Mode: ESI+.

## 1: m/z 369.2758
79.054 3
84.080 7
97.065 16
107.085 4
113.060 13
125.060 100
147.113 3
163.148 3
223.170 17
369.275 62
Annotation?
C20H37N2O4+; most likely C20H36N2O4 as [M+H]+. No structure assigned. Eluted at 8.2 min.
Peak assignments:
84.080: C5H10N+
97.065: C6H9O+
113.060: C6H9O2+
125.060: C7H9O2+
223.170: C14H23O2+ (loss of C6H14N2O2)
369.275: C20H37N2O4+ (precursor)

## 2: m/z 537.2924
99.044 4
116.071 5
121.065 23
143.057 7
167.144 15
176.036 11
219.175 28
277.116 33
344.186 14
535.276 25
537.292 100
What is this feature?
Fragments with one fitting formula: 116.071 C5H10NO2+, 99.044 C5H7O2+. Eluted at 8.6 min.

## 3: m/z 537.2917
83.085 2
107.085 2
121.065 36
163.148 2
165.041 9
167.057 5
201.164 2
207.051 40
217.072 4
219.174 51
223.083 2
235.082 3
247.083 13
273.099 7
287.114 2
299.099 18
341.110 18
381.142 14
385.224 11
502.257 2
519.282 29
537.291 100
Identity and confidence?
C26H41N4O8+; most likely C26H40N4O8 as [M+H]+. No structure assigned. Eluted at 9.0 min.
Peak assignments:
121.065: C8H9O+
165.041: C6H5N4O2+
167.057: C6H7N4O2+
201.164: C15H21+
207.051: C8H7N4O3+
217.072: C10H9N4O2+
219.174: C15H23O+
247.083: C11H11N4O3+
273.099: C13H13N4O3+
299.099: C11H15N4O6+
341.110: C15H19NO8+•
519.282: C26H39N4O7+ (loss of H2O)
537.291: C26H41N4O8+ (precursor)

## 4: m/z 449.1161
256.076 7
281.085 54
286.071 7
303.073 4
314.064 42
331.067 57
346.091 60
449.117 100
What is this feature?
Ion formula probably C24H21N2O5S+. Eluted at 9.5 min.
Peak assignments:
256.076: C18H10NO+ (loss of C6H11NO4S)
286.071: C15H12NO5+ (loss of C9H9NS)
314.064: C20H12NOS+ (loss of C4H9NO4)
331.067: C20H13NO2S+•
346.091: C21H16NO2S+ (loss of C3H5NO3)
449.117: C24H21N2O5S+ (precursor)

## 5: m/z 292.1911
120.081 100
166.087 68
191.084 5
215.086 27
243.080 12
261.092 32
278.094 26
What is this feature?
Tentatively Phe-C8:0, CCCCCCCC(=O)NC(Cc1ccccc1)C(=O)O (C17H25NO3, [M+H]+). Class: Carboxylic acids and derivatives. Eluted at 9.7 min.
Peak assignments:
120.081: C8H10N+ (loss of C9H16O3)
166.087: C9H12NO2+ (loss of C8H14O)
Ranked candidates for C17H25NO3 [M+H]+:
0.67 Phe-C8:0, CCCCCCCC(=O)NC(Cc1ccccc1)C(=O)O
0.33 not listed

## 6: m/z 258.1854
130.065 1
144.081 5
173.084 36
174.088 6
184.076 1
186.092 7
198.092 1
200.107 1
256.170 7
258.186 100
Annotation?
Likely HMHQ, CCCCCCCc1[nH]c2ccccc2c(=O)c1C (C17H23NO, [M+H]+). Eluted at 9.7 min.
Peak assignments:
144.081: C10H10N+ (loss of C7H14O)
173.084: C11H11NO+•
186.092: C12H12NO+ from *CCc1[nH]c2ccccc2c(=O)c1C
258.186: C17H24NO+ (precursor)
Ranked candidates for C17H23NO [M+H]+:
0.82 HMHQ, CCCCCCCc1[nH]c2ccccc2c(=O)c1C
0.18 not listed

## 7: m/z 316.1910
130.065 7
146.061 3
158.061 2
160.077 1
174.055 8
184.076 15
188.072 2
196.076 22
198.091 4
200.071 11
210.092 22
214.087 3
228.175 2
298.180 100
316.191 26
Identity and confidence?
C19H26NO3+; most likely C19H25NO3 as [M+H]+. No structure assigned. Eluted at 9.9 min.
Peak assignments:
130.065: C9H8N+ (loss of C10H18O3)
174.055: C10H8NO2+ (loss of C9H18O)
184.076: C12H10NO+ (loss of C7H16O2)
198.091: C13H12NO+ (loss of C6H14O2)
200.071: C12H10NO2+ (loss of C7H16O)
298.180: C19H24NO2+ (loss of H2O)
316.191: C19H26NO3+ (precursor)

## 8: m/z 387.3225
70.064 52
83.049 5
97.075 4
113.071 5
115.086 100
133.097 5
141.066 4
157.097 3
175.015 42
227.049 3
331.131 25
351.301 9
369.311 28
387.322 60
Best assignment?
Tentatively 3-hydroxyhexadecanoyl ornithine, CCCCCCCCCCCCCC(O)CC(=O)NC(CCCN)C(=O)O or a related isomer (C21H42N2O4, [M+H]+). Eluted at 10.0 min.
Peak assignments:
70.064: C4H8N+
83.049: C5H7O+
97.075: C5H9N2+
113.071: C5H9N2O+
115.086: C5H11N2O+
133.097: C5H13N2O2+
351.301: C21H39N2O2+ (loss of 2 H2O)
369.311: C21H41N2O3+ (loss of H2O)
387.322: C21H43N2O4+ (precursor)
Ranked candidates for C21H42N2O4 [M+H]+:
0.54 3-hydroxyhexadecanoyl ornithine, CCCCCCCCCCCCCC(O)CC(=O)NC(CCCN)C(=O)O
0.46 not listed

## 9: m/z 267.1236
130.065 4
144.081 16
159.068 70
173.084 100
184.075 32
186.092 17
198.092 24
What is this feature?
Likely calcium adduct ion: CaC8H23N2O5+. Eluted at 10.3 min.

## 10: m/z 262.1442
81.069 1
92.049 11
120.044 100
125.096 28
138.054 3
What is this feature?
C15H20NO3+; most likely C15H19NO3 as [M+H]+. No structure assigned. Eluted at 10.8 min.
Peak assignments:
92.049: C6H6N+ (loss of C9H14O3)
120.044: C7H6NO+ (loss of C8H14O2)
125.096: C8H13O+ (loss of C7H7NO2)

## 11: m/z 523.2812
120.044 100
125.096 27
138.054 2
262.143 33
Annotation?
Ion formula probably C30H39N2O6+. Class: Benzene and substituted derivatives. Eluted at 10.8 min.
Peak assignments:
120.044: C7H6NO+
125.096: C8H13O+
262.143: C15H20NO3+

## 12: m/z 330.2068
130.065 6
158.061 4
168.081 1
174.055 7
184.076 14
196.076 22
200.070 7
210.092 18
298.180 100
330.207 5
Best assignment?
Ion formula probably C20H28NO3+. Eluted at 10.8 min.
Peak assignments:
130.065: C9H8N+
174.055: C10H8NO2+ (loss of C10H20O)
184.076: C12H10NO+ (loss of C8H18O2)
200.070: C12H10NO2+ (loss of C8H18O)
298.180: C19H24NO2+ (loss of CH4O)
330.207: C20H28NO3+ (precursor)
Ranked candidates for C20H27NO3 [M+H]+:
0.07 CCCCCCCCCc1[nH]c2ccccc2c(=O)c1C(=O)OC (in silico)
0.05 CCCCCCCCCC(=O)c1c(C(=O)OC)[nH]c2ccccc12 (in silico)
0.88 not listed

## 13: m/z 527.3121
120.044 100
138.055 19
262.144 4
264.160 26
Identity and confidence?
Ion formula probably C30H43N2O6+. Eluted at 10.9 min.
Peak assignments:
120.044: C7H6NO+
138.055: C7H8NO2+
262.144: C15H20NO3+
264.160: C15H22NO3+
Ranked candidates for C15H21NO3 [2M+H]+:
0.26 N-octanoylanthranilic acid, CCCCCCCC(=O)Nc1ccccc1C(=O)O
0.05 octanoyl 2-aminobenzoate, CCCCCCCC(=O)OC(=O)c1ccccc1N
0.69 not listed

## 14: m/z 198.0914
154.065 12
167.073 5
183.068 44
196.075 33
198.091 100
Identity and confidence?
C13H12NO+; most likely C13H11NO as [M+H]+. No structure assigned. Eluted at 11.0 min.
Peak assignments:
154.065: C11H8N+ (loss of C2H4O)
167.073: C12H9N+•
183.068: C12H9NO+•
198.091: C13H12NO+ (precursor)
Ranked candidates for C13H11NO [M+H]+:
0.10 2,10-dihydro-1H-acridin-9-one, O=c1c2c([nH]c3ccccc13)C=CCC2
0.03 3-methyl-9H-carbazol-2-ol, Cc1cc2c(cc1O)[nH]c1ccccc12
0.87 not listed

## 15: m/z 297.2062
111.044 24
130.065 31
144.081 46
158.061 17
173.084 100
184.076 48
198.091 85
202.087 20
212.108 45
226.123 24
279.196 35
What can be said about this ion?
Mass differences fit H2O to 279.196. Fragments with one fitting formula: 144.081 C10H10N+, 130.065 C9H8N+, 111.044 C6H7O2+. Possible markers: 130.065 (indole methylene). Eluted at 11.5 min.

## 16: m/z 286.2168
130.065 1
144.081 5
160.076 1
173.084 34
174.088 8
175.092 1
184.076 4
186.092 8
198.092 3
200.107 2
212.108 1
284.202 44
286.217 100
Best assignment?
Likely HMNQ, CCCCCCCCCc1[nH]c2ccccc2c(=O)c1C (C19H27NO, [M+H]+). Eluted at 11.5 min.

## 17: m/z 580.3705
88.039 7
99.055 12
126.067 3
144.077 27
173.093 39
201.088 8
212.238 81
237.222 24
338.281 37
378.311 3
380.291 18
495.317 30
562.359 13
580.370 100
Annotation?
Mass differences fit H2O to 562.359. Fragments with one fitting formula: 144.077 C5H10N3O2+, 99.055 C4H7N2O+, 88.039 C3H6NO2+. Eluted at 11.7 min.

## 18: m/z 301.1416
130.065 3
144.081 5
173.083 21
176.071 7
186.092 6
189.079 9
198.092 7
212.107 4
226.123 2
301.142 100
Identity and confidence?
Likely calcium adduct ion: CaC10H26N2O4Na+. Eluted at 12.5 min.

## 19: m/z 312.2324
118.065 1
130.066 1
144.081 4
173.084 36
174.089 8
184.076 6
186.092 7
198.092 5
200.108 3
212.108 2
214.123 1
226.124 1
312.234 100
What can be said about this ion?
Tentatively CCCCCCCCC=CCc1[nH]c2ccccc2c(=O)c1C or a related isomer (C21H29NO, [M+H]+). Eluted at 12.6 min.
Peak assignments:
144.081: C10H10N+ (loss of C11H20O)
173.084: C11H11NO+•
184.076: C12H10NO+ (loss of C9H20)
186.092: C12H12NO+ (loss of C9H18)
198.092: C13H12NO+ (loss of C8H18)
200.108: C13H14NO+ (loss of C8H16)
212.108: C14H14NO+ (loss of C7H16)
312.234: C21H30NO+ (precursor)
Ranked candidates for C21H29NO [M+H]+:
0.56 CCCCCCCCC=CCc1[nH]c2ccccc2c(=O)c1C
0.04 CCCCCCCC=CCCc1cc(=O)c2ccccc2n1C (in silico)
0.40 not listed

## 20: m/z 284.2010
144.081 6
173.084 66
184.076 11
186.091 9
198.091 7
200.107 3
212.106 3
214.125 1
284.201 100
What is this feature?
Tentatively 3-methyl-2-[(E)-non-2-enyl]-1H-quinolin-4-one, CCCCCCC=CCc1[nH]c2ccccc2c(=O)c1C (C19H25NO, [M+H]+). Class: Quinolines and derivatives. Eluted at 12.9 min.
Peak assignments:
144.081: C10H10N+ (loss of C9H16O)
173.084: C11H11NO+•
184.076: C12H10NO+ (loss of C7H16)
186.091: C12H12NO+ (loss of C7H14)
198.091: C13H12NO+ (loss of C6H14)
200.107: C13H14NO+ (loss of C6H12)
212.106: C14H14NO+ (loss of C5H12)
284.201: C19H26NO+ (precursor)
Ranked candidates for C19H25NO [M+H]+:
0.61 3-methyl-2-[(E)-non-2-enyl]-1H-quinolin-4-one, CCCCCCC=CCc1[nH]c2ccccc2c(=O)c1C
0.06 2-methyl-3-[(Z)-non-2-enyl]-1H-quinolin-4-one, CCCCCCC=CCc1c(C)[nH]c2ccccc2c1=O
0.33 not listed

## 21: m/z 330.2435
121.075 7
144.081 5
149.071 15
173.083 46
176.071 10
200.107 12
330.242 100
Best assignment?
Ion formula probably C21H32NO2+. Class: Quinolines and derivatives. Eluted at 13.1 min.
Peak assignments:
144.081: C10H10N+ (loss of C11H22O2)
173.083: C11H11NO+•
176.071: C10H10NO2+ (loss of C11H22)
200.107: C13H14NO+ (loss of C8H18O)
330.242: C21H32NO2+ (precursor)
Ranked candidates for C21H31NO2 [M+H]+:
0.33 1-hydroxy-3-methyl-2-undecylquinolin-4-one, CCCCCCCCCCCc1c(C)c(=O)c2ccccc2n1O
0.07 1-hydroxy-2-methyl-3-undecylquinolin-4-one, CCCCCCCCCCCc1c(C)n(O)c2ccccc2c1=O
0.05 2-dodecyl-1-hydroxyquinolin-4-one, CCCCCCCCCCCCc1cc(=O)c2ccccc2n1O
0.55 not listed

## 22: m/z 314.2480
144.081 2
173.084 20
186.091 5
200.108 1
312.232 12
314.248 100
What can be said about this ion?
Likely 3-methyl-2-undecyl-1H-quinolin-4-one, CCCCCCCCCCCc1[nH]c2ccccc2c(=O)c1C or a close isomer (C21H31NO, [M+H]+). Class: Quinolines and derivatives. Eluted at 13.1 min.
Peak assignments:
144.081: C10H10N+ (loss of C11H22O)
173.084: C11H11NO+•
186.091: C12H12NO+ (loss of C9H20)
200.108: C13H14NO+ (loss of C8H18)
314.248: C21H32NO+ (precursor)
Ranked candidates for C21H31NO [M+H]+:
0.70 3-methyl-2-undecyl-1H-quinolin-4-one, CCCCCCCCCCCc1[nH]c2ccccc2c(=O)c1C
0.30 not listed

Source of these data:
Species: Burkholderia thailandensis
MS platform: impact II
Preparation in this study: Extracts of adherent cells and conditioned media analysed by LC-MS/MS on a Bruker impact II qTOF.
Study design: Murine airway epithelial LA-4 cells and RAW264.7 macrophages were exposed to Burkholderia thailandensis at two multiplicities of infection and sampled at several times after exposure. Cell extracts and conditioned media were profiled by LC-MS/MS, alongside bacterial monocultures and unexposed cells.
Sample metadata: strain: E264; material: bacterial culture extract
Project: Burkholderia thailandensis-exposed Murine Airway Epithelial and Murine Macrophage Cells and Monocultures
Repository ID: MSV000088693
